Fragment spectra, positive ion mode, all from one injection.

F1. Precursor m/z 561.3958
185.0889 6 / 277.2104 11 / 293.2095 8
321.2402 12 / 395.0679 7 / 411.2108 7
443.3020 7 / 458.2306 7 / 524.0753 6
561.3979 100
Ion formula probably C28H58NaO9+. This ion alone may not settle the call. RT = 436 s

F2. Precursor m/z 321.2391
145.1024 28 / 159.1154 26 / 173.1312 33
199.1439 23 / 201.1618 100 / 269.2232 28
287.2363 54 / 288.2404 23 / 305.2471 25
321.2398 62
Ion formula probably C20H33O3+. This scan alone may not settle the call. RT = 444 s.
Peaks: 145.1024 C11H13+ (C9H20O3 lost); 159.1154 C12H15+ (C8H18O3 lost); 173.1312 C13H17+ (C7H16O3 lost); 201.1618 C15H21+ (C5H12O3 lost); 321.2398 C20H33O3+ (precursor)

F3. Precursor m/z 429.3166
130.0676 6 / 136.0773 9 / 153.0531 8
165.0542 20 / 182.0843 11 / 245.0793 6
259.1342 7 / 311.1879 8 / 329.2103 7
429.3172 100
Formula: undetermined. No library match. RT = 447 s

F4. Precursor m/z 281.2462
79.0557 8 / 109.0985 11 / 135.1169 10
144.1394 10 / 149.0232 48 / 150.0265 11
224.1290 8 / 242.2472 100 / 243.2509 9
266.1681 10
Ion formula probably C18H33O2+. This scan alone may not settle the call. Much of the strong signal is not assigned to this ion. RT = 451 s

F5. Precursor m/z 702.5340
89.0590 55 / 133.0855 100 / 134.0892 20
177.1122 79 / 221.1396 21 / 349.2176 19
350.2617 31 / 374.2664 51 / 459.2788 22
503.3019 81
Fragments with one fitting formula: 89.0590 C4H9O2+. Commonly read as 89.0590 (polyethylene glycol unit), though other structures fit. Formula: undetermined. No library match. RT = 453 s

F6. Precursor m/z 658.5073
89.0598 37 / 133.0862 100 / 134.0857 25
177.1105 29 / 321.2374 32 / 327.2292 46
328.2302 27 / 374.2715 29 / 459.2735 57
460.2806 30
Ion formula probably C33H72NO11+. This scan alone may not settle the call. RT = 455 s.
Peaks: 89.0598 C4H9O2+; 133.0862 C6H13O3+; 177.1105 C8H17O4+; 327.2292 C22H31O2+; 328.2302 C21H30NO2+

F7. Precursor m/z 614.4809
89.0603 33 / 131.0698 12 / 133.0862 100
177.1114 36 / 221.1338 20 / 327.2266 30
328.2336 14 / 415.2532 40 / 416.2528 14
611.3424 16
Ion formula probably C31H68NO10+. This scan alone may not settle the call. RT = 456 s.
Candidates for C31H64O10 [M+NH4]+, with the chance of each: CCCCCCCCCCCCCOCCOCCOCCOCCOCCOCCOCCOCCOCCO: 0.19; CC(C)CCCCCCCCCCOCCOCCOCCOCCOCCOCCOCCOCCOCCO: 0.03; other: 0.78
Peaks: 89.0603 C4H9O2+; 131.0698 C6H11O3+; 133.0862 C6H13O3+; 177.1114 C8H17O4+; 221.1338 C17H17+; 415.2532 C18H39O10+ (C13H29N lost); 416.2528 C17H38NO10+ (C14H30 lost)

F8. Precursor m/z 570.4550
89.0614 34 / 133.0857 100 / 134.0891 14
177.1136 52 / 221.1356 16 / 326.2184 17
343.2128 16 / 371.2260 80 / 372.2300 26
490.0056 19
Likely formula C29H60O9 ([M+NH4]+, ion C29H64NO9+). This scan alone may not settle the call. RT = 459 s.
Candidates for C29H60O9 [M+NH4]+, with the chance of each: CCCCCCCCCCCC(C)OCCOCCOCCOCCOCCOCCOCCOCCO: 0.20; CCCCCCCCCCCCCOCCOCCOCCOCCOCCOCCOCCOCCO: 0.13; other: 0.67
Peaks: 89.0614 C4H9O2+; 133.0857 C6H13O3+; 177.1136 C8H17O4+; 221.1356 C10H21O5+; 326.2184 C14H32NO7+; 371.2260 C16H35O9+ (C13H29N lost)

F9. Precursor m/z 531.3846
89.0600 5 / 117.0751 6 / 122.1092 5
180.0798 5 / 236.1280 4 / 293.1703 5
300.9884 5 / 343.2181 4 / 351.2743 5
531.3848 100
Ion formula probably C27H56NaO8+. This ion alone may not settle the call. RT = 462 s

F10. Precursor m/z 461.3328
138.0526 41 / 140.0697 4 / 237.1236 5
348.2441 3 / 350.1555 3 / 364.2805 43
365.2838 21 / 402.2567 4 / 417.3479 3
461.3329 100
Likely formula C25H46N2O4 ([M+Na]+, ion C25H46N2NaO4+). Likely class: Carboxylic acids and derivatives. This scan alone may not settle the call. RT = 463 s.
Candidates for C25H46N2O4 [M+Na]+, with the chance of each: CCCCCCCCCCCCCCC(=O)NC(C(=O)N1CCCC1C(=O)O)C(C)C (in silico): 0.05; other: 0.95
Peaks: 138.0526 C5H9NNaO2+; 402.2567 C22H37NNaO4+ (C3H9N lost); 417.3479 C24H46N2NaO2+ (CO2 lost); 461.3329 C25H46N2NaO4+ (precursor)

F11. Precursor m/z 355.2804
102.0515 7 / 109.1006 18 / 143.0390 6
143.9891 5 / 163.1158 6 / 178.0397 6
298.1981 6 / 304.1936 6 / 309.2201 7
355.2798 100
Formula: undetermined. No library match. RT = 466 s

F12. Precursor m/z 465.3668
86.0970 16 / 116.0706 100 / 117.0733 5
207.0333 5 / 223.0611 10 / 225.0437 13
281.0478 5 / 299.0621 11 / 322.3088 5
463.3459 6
Likely formula C27H48N2O4 ([M+H]+, ion C27H49N2O4+). This ion alone may not settle the call. RT = 474 s.
Peaks: 86.0970 C5H12N+; 116.0706 C5H10NO2+; 322.3088 C21H40NO+ (C6H9NO3 lost)

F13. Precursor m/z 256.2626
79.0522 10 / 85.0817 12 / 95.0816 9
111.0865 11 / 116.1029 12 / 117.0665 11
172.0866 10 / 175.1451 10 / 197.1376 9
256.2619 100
Ion formula probably C16H34NO+. This scan alone may not settle the call. RT = 475 s

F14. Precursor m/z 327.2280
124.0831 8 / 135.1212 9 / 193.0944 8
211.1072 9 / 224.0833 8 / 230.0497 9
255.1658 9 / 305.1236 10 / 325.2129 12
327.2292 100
Ion formula C20H32NaO2+; adduct and structure open. This ion alone may not settle the call. RT = 477 s

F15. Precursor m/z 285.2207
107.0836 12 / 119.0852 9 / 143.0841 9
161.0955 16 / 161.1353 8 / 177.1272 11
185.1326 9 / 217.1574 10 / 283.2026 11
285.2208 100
Ion formula probably C20H29O+. RT = 478 s.
Peaks: 107.0836 C8H11+ (C12H18O lost); 119.0852 C9H11+ (C11H18O lost); 143.0841 C11H11+ (C9H18O lost); 161.0955 C11H13O+ (C9H16 lost); 177.1272 C12H17O+ (C8H12 lost); 185.1326 C14H17+ (C6H12O lost); 217.1574 C15H21O+ (C5H8 lost); 285.2208 C20H29O+ (precursor)

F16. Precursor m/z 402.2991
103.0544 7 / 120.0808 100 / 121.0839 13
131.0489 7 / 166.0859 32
A weak lead: FA 16:1 amide of phenylalanine, C25H39NO3, [M+H]+. RT = 480 s.
Peaks: 103.0544 C8H7+; 120.0808 C8H10N+; 131.0489 C9H7O+; 166.0859 C9H12NO2+

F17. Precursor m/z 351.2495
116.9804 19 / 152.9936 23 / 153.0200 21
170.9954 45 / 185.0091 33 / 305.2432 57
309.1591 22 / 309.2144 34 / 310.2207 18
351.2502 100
Losses from the precursor: CH2O2 to 305.2432. Formula: undetermined. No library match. RT = 482 s

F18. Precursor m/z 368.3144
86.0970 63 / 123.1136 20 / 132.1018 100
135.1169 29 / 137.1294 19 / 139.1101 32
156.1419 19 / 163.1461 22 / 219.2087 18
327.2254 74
Ion formula probably C22H42NO3+. Much of the strong signal is not assigned to this ion. RT = 483 s

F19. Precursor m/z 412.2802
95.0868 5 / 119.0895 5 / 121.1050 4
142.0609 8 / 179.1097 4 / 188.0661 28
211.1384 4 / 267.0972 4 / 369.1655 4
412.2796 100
Ion formula C24H39NNaO3+; adduct and structure open. This ion alone may not settle the call. RT = 487 s

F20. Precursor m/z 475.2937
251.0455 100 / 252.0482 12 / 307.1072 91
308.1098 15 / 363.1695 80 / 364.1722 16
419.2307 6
Tentatively bis(2,4-ditert-butylphenyl) hydrogen phosphate, CC(C)(C)c1ccc(OP(=O)(O)Oc2ccc(C(C)(C)C)cc2C(C)(C)C)c(C(C)(C)C)c1 (C28H43O4P, [M+H]+). RT = 489 s.
Candidates for C28H43O4P [M+H]+, with the chance of each: bis(2,4-ditert-butylphenyl) hydrogen phosphate, CC(C)(C)c1ccc(OP(=O)(O)Oc2ccc(C(C)(C)C)cc2C(C)(C)C)c(C(C)(C)C)c1: 0.57; other: 0.43
Peaks: 251.0455 C12H12O4P+; 307.1072 C16H20O4P+ (C12H24 lost); 363.1695 C20H28O4P+ (C8H16 lost); 419.2307 C24H36O4P+ (C4H8 lost)

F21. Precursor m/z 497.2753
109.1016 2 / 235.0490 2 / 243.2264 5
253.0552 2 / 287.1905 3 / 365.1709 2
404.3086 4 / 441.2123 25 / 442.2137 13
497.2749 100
Tentatively bis(2,4-ditert-butylphenyl) hydrogen phosphate, CC(C)(C)c1ccc(OP(=O)(O)Oc2ccc(C(C)(C)C)cc2C(C)(C)C)c(C(C)(C)C)c1 (C28H43O4P, [M+Na]+). Likely class: Organic phosphoric acids and derivatives. This ion alone may not settle the call. RT = 490 s.
Peaks: 109.1016 C8H13+; 441.2123 C24H35NaO4P+ (C4H8 lost); 497.2749 C28H43NaO4P+ (precursor)

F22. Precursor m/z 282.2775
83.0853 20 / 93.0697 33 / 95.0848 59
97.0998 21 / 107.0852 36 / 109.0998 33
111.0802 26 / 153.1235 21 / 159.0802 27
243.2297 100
Ion formula probably C18H36NO+. This scan alone may not settle the call. Much of the strong signal is not assigned to this ion. RT = 491 s

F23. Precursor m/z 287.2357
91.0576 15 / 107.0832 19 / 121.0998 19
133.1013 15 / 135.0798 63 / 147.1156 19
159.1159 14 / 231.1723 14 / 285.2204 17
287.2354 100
Likely formula C20H30O ([M+H]+, ion C20H31O+). RT = 494 s.
Peaks: 121.0998 C9H13+ (C11H18O lost); 133.1013 C10H13+ (C10H18O lost); 135.0798 C9H11O+ (C11H20 lost); 147.1156 C11H15+ (C9H16O lost); 159.1159 C12H15+ (C8H16O lost); 231.1723 C16H23O+ (C4H8 lost); 287.2354 C20H31O+ (precursor)

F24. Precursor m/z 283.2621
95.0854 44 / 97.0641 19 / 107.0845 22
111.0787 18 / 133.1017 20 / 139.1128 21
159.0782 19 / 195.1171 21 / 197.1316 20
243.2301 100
Ion formula probably C18H35O2+. Much of the strong signal is not assigned to this ion. RT = 495 s

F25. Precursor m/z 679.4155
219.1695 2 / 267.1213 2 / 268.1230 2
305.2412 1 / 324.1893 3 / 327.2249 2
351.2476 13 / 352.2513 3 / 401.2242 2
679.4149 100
Tentatively CC(C)(C)c1cc(CCC(=O)OCC(CO)(CO)COC(=O)CCc2cc(C(C)(C)C)c(O)c(C(C)(C)C)c2)cc(C(C)(C)C)c1O (C39H60O8, [M+Na]+). This ion alone may not settle the call. RT = 496 s.
Peaks: 219.1695 C13H24NaO+; 305.2412 C18H34NaO2+; 351.2476 C19H36NaO4+; 679.4149 C39H60NaO8+ (precursor)

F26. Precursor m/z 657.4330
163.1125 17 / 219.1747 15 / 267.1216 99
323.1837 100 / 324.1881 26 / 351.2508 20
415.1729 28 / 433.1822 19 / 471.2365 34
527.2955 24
Tentatively CC(C)(C)c1cc(CCC(=O)OCC(CO)(CO)COC(=O)CCc2cc(C(C)(C)C)c(O)c(C(C)(C)C)c2)cc(C(C)(C)C)c1O (C39H60O8, [M+H]+). Likely class: Benzene and substituted derivatives. RT = 496 s.
Candidates for C39H60O8 [M+H]+, with the chance of each: CC(C)(C)c1cc(CCC(=O)OCC(CO)(CO)COC(=O)CCc2cc(C(C)(C)C)c(O)c(C(C)(C)C)c2)cc(C(C)(C)C)c1O: 0.63; CC(C)(C)c1cc(CCC(=O)OCC(C)(COC(=O)CCc2cc(C(C)(C)C)c(O)c(C(C)(C)C)c2)C(O)O)cc(C(C)(C)C)c1O: 0.07; other: 0.30
Peaks: 163.1125 C11H15O+; 219.1747 C15H23O+; 267.1216 C14H19O5+; 323.1837 C18H27O5+; 351.2508 C21H35O4+; 415.1729 C23H27O7+; 433.1822 C23H29O8+; 471.2365 C27H35O7+ (C12H26O lost); 527.2955 C31H43O7+ (C8H18O lost)

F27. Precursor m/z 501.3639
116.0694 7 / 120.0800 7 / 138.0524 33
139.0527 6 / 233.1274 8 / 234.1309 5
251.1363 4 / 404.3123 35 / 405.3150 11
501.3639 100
Fragments with one fitting formula: 116.0694 C5H10NO2+. Formula: undetermined. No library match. RT = 498 s

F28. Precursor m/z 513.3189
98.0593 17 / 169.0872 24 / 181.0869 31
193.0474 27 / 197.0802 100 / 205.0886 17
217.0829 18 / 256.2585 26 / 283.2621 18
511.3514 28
Formula: undetermined. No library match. RT = 503 s

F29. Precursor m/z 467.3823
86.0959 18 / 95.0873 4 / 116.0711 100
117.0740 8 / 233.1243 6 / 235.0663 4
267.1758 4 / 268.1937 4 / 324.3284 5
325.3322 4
Ion formula probably C27H51N2O4+. RT = 505 s.
Peaks: 86.0959 C5H12N+; 95.0873 C7H11+; 116.0711 C5H10NO2+; 324.3284 C21H42NO+ (C6H9NO3 lost)

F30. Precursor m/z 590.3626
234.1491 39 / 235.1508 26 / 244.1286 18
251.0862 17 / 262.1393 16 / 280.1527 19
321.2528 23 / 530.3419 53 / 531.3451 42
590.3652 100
Losses from the precursor: C2H4O2 to 530.3419. Formula: undetermined. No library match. RT = 506 s

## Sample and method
Source given for the study: environmental samples
MS platform: maXis
Preparation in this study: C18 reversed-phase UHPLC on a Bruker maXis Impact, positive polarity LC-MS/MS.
Setting: cave
Material: bacterial isolate
Data set: Cave Bacteria Metabolic Profiling
Tags: Cave Bacteria
